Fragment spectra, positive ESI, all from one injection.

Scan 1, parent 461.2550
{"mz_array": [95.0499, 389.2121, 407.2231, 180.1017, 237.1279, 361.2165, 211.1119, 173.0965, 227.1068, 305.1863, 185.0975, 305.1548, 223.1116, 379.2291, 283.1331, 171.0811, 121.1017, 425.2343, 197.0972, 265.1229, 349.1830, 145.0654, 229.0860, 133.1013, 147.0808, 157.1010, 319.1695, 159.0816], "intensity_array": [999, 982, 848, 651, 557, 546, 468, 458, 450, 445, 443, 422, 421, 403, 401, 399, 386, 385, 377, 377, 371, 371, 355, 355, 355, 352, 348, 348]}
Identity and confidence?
Ion C26H37O7+, likely [M+H]+ of C26H36O7; structure open. (p = 0.74). Retention time: 5.3 min.
Peaks: 95.0499: C6H7O+ | 121.1017: C9H13+ | 133.1013: C10H13+ | 145.0654: C10H9O+ | 147.0808: C10H11O+ | 157.1010: C12H13+ | 159.0816: C11H11O+ | 171.0811: C12H11O+ | 173.0965: C12H13O+ | 185.0975: C13H13O+ | 197.0972: C14H13O+ | 211.1119: C15H15O+ | 223.1116: C16H15O+ | 227.1068: C15H15O2+ | 229.0860: C14H13O3+ | 237.1279: C17H17O+ | 283.1331: C18H19O3+ loss of C8H18O4 | 349.1830: C23H25O3+ loss of C3H12O4 | 361.2165: C25H29O2+ loss of CH8O5 | 379.2291: C25H31O3+ loss of CH6O4 | 389.2121: C26H29O3+ loss of H8O4 | 407.2231: C26H31O4+ loss of 3 H2O | 425.2343: C26H33O5+ loss of 2 H2O
Structure candidates for C26H36O7 [M+H]+, most likely first: Tridesacetoxykhivorin, CC1(C)C(O)CC(O)C2(C)C1CC(O)C1(C)C2CCC2(C)C(c3ccoc3)OC(=O)C3OC321 0.13 | CC1(C)C(O)CC(O)C2(C)C1CC(=O)C1(C)C2CCC2(C)C(c3ccoc3)OC(=O)CC21O 0.04 | something else 0.83

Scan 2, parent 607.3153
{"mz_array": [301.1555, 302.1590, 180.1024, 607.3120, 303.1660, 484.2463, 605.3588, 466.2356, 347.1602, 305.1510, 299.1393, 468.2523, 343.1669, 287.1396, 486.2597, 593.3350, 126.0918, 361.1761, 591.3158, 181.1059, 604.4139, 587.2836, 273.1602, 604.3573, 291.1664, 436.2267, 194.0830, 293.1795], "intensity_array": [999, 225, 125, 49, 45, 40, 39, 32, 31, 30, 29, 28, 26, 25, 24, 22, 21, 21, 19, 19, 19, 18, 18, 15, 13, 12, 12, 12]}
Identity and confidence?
Ion C33H43N4O7+, likely [M+H]+ of C33H42N4O7; structure open. Class: Tetrapyrroles and derivatives. (p = 0.79). Retention time: 5.4 min.
Peaks: 180.1024: C10H14NO2+ | 301.1555: C17H21N2O3+ | 303.1660: C12H23N4O5+ | 607.3120: C33H43N4O7+ precursor
Structure candidates for C33H42N4O7 [M+H]+, most likely first: C=CC1=C(C)C(Cc2[nH]c(Cc3[nH]c(C=C4NC(=O)C(C)C4CCO)c(C)c3CCC(=O)O)c(CCC(=O)O)c2C)NC1=O 0.08 | CC=C1C(=O)NC(Cc2[nH]c(Cc3[nH]c(C=C4NC(=O)C(C)C4CC)c(C)c3CCC(=O)O)c(CCC(=O)O)c2C)C1=CO 0.05 | C=CC1=C(C)C(Cc2[nH]c(Cc3[nH]c(CC4NC(=O)C(C)=C4C(C)O)c(C)c3CCC(=O)O)c(CCC(=O)O)c2C)NC1=O (in silico) 0.03 | something else 0.84

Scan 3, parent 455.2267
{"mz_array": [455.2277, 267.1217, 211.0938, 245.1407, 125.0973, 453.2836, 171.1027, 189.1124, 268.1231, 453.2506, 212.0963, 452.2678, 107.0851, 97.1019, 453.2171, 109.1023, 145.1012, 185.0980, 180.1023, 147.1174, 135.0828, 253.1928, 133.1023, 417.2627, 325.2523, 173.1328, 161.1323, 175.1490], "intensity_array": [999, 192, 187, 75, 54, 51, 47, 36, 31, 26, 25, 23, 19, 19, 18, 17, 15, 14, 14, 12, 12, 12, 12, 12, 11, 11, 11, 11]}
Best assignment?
Ion formula probably C21H36NaO9+. Retention time: 5.4 min.
Peaks: 97.1019: C7H13+ | 109.1023: C8H13+ | 125.0973: C8H13O+ | 133.1023: C10H13+ | 145.1012: C11H13+ | 147.1174: C11H15+ | 171.1027: C9H15O3+ | 173.1328: C13H17+ | 175.1490: C13H19+ | 185.0980: C13H13O+ | 189.1124: C9H17O4+ | 211.0938: C9H16NaO4+ | 245.1407: C12H21O5+ | 455.2277: C21H36NaO9+ precursor

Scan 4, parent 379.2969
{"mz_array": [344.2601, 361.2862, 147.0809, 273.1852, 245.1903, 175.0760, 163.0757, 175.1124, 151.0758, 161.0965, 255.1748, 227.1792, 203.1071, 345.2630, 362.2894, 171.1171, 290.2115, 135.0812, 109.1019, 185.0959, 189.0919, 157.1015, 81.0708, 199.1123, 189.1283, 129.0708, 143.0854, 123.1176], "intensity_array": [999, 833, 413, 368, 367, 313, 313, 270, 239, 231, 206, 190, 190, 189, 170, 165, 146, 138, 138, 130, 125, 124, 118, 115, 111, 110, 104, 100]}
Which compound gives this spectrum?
Ion C22H39N2O3+, likely [M+H]+ of C22H38N2O3; structure open. (p = 0.88). Retention time: 5.4 min.
Peaks: 81.0708: C6H9+ | 109.1019: C8H13+ | 123.1176: C9H15+ | 129.0708: C10H9+ | 135.0812: C9H11O+ | 143.0854: C11H11+ | 147.0809: C10H11O+ | 151.0758: C9H11O2+ | 157.1015: C12H13+ | 161.0965: C11H13O+ | 163.0757: C10H11O2+ | 171.1171: C13H15+ | 175.0760: C11H11O2+ | 175.1124: C12H15O+ | 185.0959: C13H13O+ loss of C9H26N2O2 | 189.0919: C12H13O2+ loss of C10H26N2O | 189.1283: C13H17O+ loss of C9H22N2O2 | 199.1123: C14H15O+ loss of C8H24N2O2 | 203.1071: C13H15O2+ loss of C9H24N2O | 245.1903: C17H25O+ loss of C5H14N2O2 | 290.2115: C18H28NO2+ loss of C4H11NO | 344.2601: C22H34NO2+ loss of H2O + NH3 | 361.2862: C22H37N2O2+ loss of H2O

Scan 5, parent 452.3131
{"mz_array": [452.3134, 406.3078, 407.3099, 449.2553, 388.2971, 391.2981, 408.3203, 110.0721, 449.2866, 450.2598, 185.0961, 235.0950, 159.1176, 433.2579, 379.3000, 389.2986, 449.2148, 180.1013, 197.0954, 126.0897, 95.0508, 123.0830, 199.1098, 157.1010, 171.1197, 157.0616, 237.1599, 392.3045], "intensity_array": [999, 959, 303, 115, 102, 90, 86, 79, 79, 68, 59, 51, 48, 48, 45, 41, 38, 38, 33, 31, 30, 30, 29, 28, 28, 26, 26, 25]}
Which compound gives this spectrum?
Ion C24H42N3O5+, likely [M+H]+ of C24H41N3O5; structure open. (p = 0.75). Retention time: 5.3 min.
Peaks: 110.0721: C5H8N3+ | 159.1176: C12H15+ | 185.0961: C13H13O+ | 235.0950: C13H15O4+ | 379.3000: C22H39N2O3+ loss of C2H3NO2 | 388.2971: C23H38N3O2+ loss of CH2O2 + H2O | 391.2981: C23H39N2O3+ loss of CH3NO2 | 406.3078: C23H40N3O3+ loss of CH2O2 | 408.3203: C23H42N3O3+ loss of CO2 | 452.3134: C24H42N3O5+ precursor
Structure candidates for C24H41N3O5 [M+H]+, most likely first: O=C(O)CCCCCCCCCCCCCCCCC(=O)NC(Cc1cnc[nH]1)C(=O)O (in silico) 0.17 | something else 0.83

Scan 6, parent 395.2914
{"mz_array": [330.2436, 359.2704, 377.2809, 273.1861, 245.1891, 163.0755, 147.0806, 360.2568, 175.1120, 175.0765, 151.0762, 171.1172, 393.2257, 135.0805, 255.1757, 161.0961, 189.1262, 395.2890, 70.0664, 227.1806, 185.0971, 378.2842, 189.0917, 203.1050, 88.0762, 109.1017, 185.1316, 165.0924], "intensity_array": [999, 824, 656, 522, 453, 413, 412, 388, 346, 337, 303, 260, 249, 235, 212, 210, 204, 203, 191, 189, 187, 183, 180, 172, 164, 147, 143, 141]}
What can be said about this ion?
Ion formula probably C22H39N2O4+. This scan alone may not settle the call. (p = 0.78). Retention time: 5.3 min.
Peaks: 70.0664: C4H8N+ | 88.0762: C4H10NO+ | 109.1017: C8H13+ | 135.0805: C9H11O+ | 147.0806: C10H11O+ | 151.0762: C9H11O2+ | 161.0961: C11H13O+ | 163.0755: C10H11O2+ | 165.0924: C10H13O2+ | 171.1172: C13H15+ | 175.0765: C11H11O2+ | 175.1120: C12H15O+ | 185.0971: C13H13O+ | 185.1316: C14H17+ | 189.0917: C12H13O2+ | 189.1262: C13H17O+ | 330.2436: C21H32NO2+ loss of CH7NO2 | 359.2704: C22H35N2O2+ loss of 2 H2O | 360.2568: C22H34NO3+ loss of H2O + NH3 | 377.2809: C22H37N2O3+ loss of H2O | 395.2890: C22H39N2O4+ precursor

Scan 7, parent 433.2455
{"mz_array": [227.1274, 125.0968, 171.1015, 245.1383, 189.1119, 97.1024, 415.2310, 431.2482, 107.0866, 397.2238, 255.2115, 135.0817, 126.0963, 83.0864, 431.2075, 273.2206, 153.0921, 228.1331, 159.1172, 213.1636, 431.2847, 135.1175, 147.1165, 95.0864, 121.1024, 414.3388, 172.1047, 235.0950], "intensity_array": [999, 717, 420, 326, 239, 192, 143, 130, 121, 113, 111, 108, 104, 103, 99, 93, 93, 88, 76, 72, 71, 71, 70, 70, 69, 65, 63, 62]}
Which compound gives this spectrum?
Ion formula probably C21H37O9+. Retention time: 5.5 min.
Peaks: 83.0864: C6H11+ | 95.0864: C7H11+ | 97.1024: C7H13+ | 107.0866: C8H11+ | 121.1024: C9H13+ | 125.0968: C8H13O+ | 135.0817: C9H11O+ | 135.1175: C10H15+ | 147.1165: C11H15+ | 153.0921: C9H13O2+ | 159.1172: C12H15+ | 171.1015: C9H15O3+ | 189.1119: C9H17O4+ | 213.1636: C16H21+ | 227.1274: C12H19O4+ | 235.0950: C13H15O4+ loss of C8H22O5 | 245.1383: C12H21O5+ loss of C9H16O4 | 255.2115: C19H27+ loss of C2H10O9 | 273.2206: C19H29O+ loss of C2H8O8 | 397.2238: C21H33O7+ loss of 2 H2O | 415.2310: C21H35O8+ loss of H2O

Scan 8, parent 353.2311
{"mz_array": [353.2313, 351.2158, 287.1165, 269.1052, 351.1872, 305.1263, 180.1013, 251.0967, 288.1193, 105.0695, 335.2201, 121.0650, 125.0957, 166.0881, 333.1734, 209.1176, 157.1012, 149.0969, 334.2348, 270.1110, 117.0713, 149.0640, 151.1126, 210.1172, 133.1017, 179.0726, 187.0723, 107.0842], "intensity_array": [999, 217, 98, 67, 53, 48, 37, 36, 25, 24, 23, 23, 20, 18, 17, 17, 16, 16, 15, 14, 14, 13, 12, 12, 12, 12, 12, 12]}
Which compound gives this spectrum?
Ion formula C18H34NaO5+; adduct and structure open. This scan alone may not settle the call. Retention time: 5.2 min.

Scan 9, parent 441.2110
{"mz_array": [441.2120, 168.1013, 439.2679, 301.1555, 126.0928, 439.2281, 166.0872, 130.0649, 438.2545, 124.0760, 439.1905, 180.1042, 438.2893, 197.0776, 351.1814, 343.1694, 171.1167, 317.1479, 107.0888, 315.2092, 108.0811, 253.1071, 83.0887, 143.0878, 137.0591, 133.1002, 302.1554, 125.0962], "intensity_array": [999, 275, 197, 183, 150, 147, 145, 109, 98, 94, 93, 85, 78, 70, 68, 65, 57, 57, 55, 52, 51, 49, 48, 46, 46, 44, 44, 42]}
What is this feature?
Ion formula probably C20H34NaO9+. This scan alone may not settle the call. Some main peaks are unassigned, so the spectrum may be mixed. Retention time: 5.2 min.

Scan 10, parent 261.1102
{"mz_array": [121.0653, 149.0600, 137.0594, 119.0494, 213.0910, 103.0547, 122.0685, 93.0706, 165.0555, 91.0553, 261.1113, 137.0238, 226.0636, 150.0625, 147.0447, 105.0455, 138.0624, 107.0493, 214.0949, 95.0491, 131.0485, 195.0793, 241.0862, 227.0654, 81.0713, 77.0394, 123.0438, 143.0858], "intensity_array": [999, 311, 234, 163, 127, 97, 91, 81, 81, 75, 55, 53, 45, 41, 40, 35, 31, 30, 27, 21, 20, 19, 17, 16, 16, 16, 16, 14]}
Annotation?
Ion formula probably C13H18NaO4+. This scan alone may not settle the call. (p = 0.67). Retention time: 5.2 min.
Peaks: 91.0553: C7H7+ loss of C6H11NaO4 | 93.0706: C7H9+ loss of C6H9NaO4 | 103.0547: C8H7+ loss of C5H11NaO4 | 119.0494: C8H7O+ loss of C5H11NaO3 | 121.0653: C8H9O+ loss of C5H9NaO3 | 137.0238: C7H5O3+ loss of C6H13NaO | 147.0447: C9H7O2+ loss of C4H11NaO2 | 149.0600: C9H9O2+ loss of C4H9NaO2 | 165.0555: C9H9O3+ loss of C4H9NaO | 213.0910: C12H14NaO2+ loss of CH4O2 | 261.1113: C13H18NaO4+ precursor

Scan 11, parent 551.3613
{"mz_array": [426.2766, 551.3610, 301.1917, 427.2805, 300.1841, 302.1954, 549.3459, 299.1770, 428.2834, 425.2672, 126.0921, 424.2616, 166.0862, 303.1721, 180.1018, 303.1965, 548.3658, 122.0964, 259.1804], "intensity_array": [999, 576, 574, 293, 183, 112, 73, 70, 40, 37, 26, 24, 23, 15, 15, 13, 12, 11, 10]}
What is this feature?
Ion formula probably C32H47N4O4+. (p = 0.50). Retention time: 5.2 min.
Peaks: 301.1917: C18H25N2O2+ | 551.3610: C32H47N4O4+ precursor

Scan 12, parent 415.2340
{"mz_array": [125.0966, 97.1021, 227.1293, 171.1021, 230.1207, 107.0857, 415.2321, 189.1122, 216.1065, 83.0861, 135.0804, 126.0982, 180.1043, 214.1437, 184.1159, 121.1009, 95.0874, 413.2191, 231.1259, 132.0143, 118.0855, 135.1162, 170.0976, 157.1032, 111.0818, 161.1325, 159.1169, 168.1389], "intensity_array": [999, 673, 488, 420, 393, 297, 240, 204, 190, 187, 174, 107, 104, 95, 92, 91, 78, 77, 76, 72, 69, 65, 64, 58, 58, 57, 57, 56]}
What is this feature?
Ion formula C21H35O8+; adduct and structure open. This scan alone may not settle the call. (p = 0.91). Retention time: 5.4 min.
Peaks: 83.0861: C6H11+ | 95.0874: C7H11+ | 97.1021: C7H13+ | 107.0857: C8H11+ | 111.0818: C7H11O+ | 121.1009: C9H13+ | 125.0966: C8H13O+ | 135.0804: C9H11O+ | 135.1162: C10H15+ | 157.1032: C12H13+ | 159.1169: C12H15+ | 161.1325: C12H17+ | 171.1021: C9H15O3+ | 189.1122: C9H17O4+ | 227.1293: C12H19O4+ loss of C9H16O4 | 415.2321: C21H35O8+ precursor

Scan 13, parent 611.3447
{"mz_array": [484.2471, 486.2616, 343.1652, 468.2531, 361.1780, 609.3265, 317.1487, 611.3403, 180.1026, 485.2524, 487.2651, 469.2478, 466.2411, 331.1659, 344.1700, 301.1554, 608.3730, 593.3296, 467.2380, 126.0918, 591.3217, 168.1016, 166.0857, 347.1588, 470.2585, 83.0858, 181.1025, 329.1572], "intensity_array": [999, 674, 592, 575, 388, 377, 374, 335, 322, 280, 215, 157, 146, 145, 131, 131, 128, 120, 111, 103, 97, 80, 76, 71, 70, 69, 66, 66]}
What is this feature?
Ion C33H47N4O7+, likely [M+H]+ of C33H46N4O7; structure open. Class: Tetrapyrroles and derivatives. This scan alone may not settle the call. (p = 0.79). Retention time: 5.5 min.
Peaks: 83.0858: C6H11+ | 126.0918: C7H12NO+ | 166.0857: C9H12NO2+ | 168.1016: C9H14NO2+ | 180.1026: C10H14NO2+ | 181.1025: C14H13+ | 301.1554: C17H21N2O3+ | 466.2411: C31H32NO3+ loss of C2H15N3O4 | 467.2380: C30H31N2O3+ loss of C3H16N2O4 | 593.3296: C33H45N4O6+ loss of H2O | 611.3403: C33H47N4O7+ precursor

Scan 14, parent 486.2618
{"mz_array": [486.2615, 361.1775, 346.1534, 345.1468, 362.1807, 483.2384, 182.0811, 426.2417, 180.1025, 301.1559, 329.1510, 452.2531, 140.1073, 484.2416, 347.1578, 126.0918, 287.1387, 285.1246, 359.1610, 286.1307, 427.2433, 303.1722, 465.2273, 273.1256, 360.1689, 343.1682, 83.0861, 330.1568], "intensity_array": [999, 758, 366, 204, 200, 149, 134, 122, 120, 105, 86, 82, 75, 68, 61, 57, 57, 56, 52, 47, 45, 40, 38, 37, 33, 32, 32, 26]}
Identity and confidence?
Ion C26H36N3O6+, likely [M+H]+ of C26H35N3O6; structure open. (p = 0.75). Retention time: 5.3 min.
Peaks: 83.0861: C6H11+ | 126.0918: C7H12NO+ | 140.1073: C8H14NO+ | 180.1025: C10H14NO2+ | 182.0811: C9H12NO3+ | 273.1256: C15H17N2O3+ | 285.1246: C16H17N2O3+ | 286.1307: C13H20NO6+ | 287.1387: C16H19N2O3+ loss of C10H17NO3 | 301.1559: C17H21N2O3+ loss of C9H15NO3 | 426.2417: C24H32N3O4+ loss of C2H4O2 | 486.2615: C26H36N3O6+ precursor

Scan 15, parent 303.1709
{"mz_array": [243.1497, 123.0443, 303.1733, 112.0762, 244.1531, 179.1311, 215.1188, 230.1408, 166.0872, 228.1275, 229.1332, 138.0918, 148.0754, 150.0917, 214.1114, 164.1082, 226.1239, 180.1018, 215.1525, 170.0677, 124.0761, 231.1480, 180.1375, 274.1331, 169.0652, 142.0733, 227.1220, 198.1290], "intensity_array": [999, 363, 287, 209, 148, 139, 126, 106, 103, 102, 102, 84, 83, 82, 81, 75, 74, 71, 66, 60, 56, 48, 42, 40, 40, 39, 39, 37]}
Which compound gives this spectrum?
Ion formula probably C17H23N2O3+. (p = 0.67). Retention time: 5.4 min.
Peaks: 112.0762: C6H10NO+ loss of C11H13NO2 | 123.0443: C7H7O2+ loss of C10H16N2O | 124.0761: C7H10NO+ loss of C10H13NO2 | 138.0918: C8H12NO+ loss of C9H11NO2 | 148.0754: C9H10NO+ loss of C8H13NO2 | 150.0917: C9H12NO+ loss of C8H11NO2 | 164.1082: C10H14NO+ loss of C7H9NO2 | 166.0872: C9H12NO2+ loss of C8H11NO | 180.1018: C10H14NO2+ loss of C7H9NO | 180.1375: C11H18NO+ loss of C6H5NO2 | 215.1188: C13H15N2O+ loss of C4H8O2 | 226.1239: C15H16NO+ loss of C2H7NO2 | 229.1332: C14H17N2O+ loss of C3H6O2 | 231.1480: C14H19N2O+ loss of C3H4O2 | 243.1497: C15H19N2O+ loss of C2H4O2 | 303.1733: C17H23N2O3+ precursor

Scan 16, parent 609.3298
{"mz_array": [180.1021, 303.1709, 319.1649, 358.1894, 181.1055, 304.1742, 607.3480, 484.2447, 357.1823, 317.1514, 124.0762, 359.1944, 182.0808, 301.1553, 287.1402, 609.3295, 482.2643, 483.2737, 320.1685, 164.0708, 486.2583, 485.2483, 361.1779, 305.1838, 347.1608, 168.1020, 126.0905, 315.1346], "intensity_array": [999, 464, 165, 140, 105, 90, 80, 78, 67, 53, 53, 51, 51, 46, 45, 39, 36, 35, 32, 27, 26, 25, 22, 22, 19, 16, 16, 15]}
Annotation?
Ion C33H45N4O7+, likely [M+H]+ of C33H44N4O7; structure open. Class: Tetrapyrroles and derivatives. (p = 0.84). Retention time: 5.0 min.
Peaks: 124.0762: C7H10NO+ | 180.1021: C10H14NO2+ | 182.0808: C9H12NO3+ | 287.1402: C16H19N2O3+ | 301.1553: C17H21N2O3+ | 303.1709: C17H23N2O3+ | 609.3295: C33H45N4O7+ precursor
Structure candidates for C33H44N4O7 [M+H]+, most likely first: CCC1=C(C)C(Cc2[nH]c(Cc3[nH]c(CC4NC(=O)C(C)=C4CCO)c(C)c3CCC(=O)O)c(CCC(=O)O)c2C)NC1=O 0.30 | CC=C1C(=O)NC(Cc2[nH]c(Cc3[nH]c(=CC4NC(=O)C(C)C4CC)c(=CO)c3CCC(=O)O)c(CCC(=O)O)c2C)C1C 0.04 | CCC1C(=O)NC(Cc2[nH]c(Cc3[nH]c(C=C4NC(=O)C(C)C4CC)c(C)c3CCC(=O)O)c(CCC(=O)O)c2C)C1=CO 0.04 | something else 0.62

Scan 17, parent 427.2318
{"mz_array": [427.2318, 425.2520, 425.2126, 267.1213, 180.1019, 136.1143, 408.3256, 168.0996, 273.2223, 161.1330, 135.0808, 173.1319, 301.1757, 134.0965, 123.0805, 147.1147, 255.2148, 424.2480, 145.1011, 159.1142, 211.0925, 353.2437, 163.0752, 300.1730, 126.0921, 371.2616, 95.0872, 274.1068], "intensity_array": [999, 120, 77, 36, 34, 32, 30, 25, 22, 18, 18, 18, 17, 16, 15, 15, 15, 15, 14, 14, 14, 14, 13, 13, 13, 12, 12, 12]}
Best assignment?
Ion formula C20H36NaO8+; adduct and structure open. This scan alone may not settle the call. Retention time: 5.3 min.

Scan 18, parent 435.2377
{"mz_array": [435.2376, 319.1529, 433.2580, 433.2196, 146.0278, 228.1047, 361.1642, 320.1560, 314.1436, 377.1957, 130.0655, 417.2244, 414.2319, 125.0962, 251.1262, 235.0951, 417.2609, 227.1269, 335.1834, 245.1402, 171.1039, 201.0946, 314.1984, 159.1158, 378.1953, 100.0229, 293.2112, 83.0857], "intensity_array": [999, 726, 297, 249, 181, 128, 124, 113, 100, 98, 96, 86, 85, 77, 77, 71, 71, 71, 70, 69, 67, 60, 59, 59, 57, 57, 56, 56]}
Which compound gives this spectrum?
Precursor loses H2O to 417.2244. Small ions: 83.0857 C6H11+. No formula scored well. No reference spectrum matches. Retention time: 5.2 min.

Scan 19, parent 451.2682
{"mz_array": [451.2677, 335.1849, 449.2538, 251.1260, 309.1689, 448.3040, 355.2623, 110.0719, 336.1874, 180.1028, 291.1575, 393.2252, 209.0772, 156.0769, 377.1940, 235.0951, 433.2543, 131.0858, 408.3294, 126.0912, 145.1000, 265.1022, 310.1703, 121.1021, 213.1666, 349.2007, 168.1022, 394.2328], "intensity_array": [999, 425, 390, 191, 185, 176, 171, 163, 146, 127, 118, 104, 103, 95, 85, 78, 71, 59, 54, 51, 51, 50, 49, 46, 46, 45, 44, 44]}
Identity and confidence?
Precursor loses H2O to 433.2543. Small ions: 121.1021 C9H13+. Candidate ion formulas, none certain: C20H39N2O9+ 0.16. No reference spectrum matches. Retention time: 5.2 min.

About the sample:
Organism or sample type: Homo sapiens
Mass spectrometer: maXis
Preparation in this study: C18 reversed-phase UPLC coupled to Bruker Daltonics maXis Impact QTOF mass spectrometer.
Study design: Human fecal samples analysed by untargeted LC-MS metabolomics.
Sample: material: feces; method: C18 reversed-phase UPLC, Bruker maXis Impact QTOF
Study: ONR - Human- QTOF
Keywords: human, fecal
MassIVE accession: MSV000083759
